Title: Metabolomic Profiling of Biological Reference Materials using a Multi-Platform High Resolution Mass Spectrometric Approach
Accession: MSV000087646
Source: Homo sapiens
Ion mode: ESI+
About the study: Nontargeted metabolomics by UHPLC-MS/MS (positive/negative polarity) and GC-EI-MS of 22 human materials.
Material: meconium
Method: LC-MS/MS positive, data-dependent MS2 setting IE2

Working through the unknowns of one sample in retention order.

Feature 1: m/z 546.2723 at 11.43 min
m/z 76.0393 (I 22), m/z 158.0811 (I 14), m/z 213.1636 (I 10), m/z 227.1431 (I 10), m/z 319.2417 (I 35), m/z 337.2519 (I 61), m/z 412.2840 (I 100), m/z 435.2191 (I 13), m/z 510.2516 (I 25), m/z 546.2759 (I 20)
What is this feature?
Neutral losses: 2 H2O to 510.2516. The ion is C26H44NO9S+. Class: Steroids and steroid derivatives.

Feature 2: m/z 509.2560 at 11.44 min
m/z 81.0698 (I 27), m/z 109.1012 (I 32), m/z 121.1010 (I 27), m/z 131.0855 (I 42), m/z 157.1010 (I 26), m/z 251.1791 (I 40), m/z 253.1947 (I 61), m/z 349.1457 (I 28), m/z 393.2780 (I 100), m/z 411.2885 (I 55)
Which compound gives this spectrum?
Best ion formula, uncertain: C27H41O7S+. Another ion of the same compound would help confirm this.

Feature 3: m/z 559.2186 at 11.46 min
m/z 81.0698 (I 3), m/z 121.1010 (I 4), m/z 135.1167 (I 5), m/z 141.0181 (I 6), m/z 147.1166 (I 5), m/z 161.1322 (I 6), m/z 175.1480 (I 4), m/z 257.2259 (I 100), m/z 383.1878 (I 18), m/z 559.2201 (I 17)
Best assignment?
Neutral losses: C6H8O6 to 383.1878. Small ions: 161.1322 C12H17+, 147.1166 C11H15+, 141.0181 C6H5O4+. Tentative formulas, best first: C30H31N4O7+ (score 0.11, explains 93%).

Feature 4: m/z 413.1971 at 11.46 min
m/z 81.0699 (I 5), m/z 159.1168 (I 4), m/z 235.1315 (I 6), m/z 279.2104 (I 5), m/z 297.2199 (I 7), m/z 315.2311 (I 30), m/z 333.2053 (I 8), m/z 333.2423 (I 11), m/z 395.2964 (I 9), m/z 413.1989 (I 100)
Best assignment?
Small ions: 159.1168 C12H15+, 81.0699 C6H9+. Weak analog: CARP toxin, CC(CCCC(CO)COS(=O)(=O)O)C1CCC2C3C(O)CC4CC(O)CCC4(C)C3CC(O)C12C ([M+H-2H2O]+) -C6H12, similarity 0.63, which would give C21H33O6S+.

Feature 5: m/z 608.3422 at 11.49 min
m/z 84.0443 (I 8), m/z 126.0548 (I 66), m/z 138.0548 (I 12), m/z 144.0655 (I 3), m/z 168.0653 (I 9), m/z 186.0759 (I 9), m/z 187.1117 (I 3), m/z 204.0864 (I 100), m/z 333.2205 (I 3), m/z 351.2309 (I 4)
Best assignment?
C32H50NO10+; most likely C32H49NO10 as [M+H]+. No structure assigned.

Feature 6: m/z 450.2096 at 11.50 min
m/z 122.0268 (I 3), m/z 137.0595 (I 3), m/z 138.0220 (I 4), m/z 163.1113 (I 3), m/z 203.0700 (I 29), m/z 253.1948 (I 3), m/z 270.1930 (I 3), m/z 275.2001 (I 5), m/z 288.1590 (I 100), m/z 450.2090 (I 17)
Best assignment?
Tentative formulas, best first: C27H32NO3S+ (score 0.08, explains 80%).

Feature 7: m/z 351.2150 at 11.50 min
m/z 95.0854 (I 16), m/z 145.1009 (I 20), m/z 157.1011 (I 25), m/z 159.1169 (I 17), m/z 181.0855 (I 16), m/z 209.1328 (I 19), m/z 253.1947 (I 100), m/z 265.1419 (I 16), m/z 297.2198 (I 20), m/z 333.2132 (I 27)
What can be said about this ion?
Best ion formula, uncertain: C20H31O5+.

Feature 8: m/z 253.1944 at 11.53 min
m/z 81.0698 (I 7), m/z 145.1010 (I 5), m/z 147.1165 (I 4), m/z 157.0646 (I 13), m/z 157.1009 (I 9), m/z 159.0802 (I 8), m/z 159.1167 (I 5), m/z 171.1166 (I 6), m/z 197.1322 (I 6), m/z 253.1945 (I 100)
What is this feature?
Neutral losses: C4H8 to 197.1322. The ion is C19H25+. Possibly formed in the source.
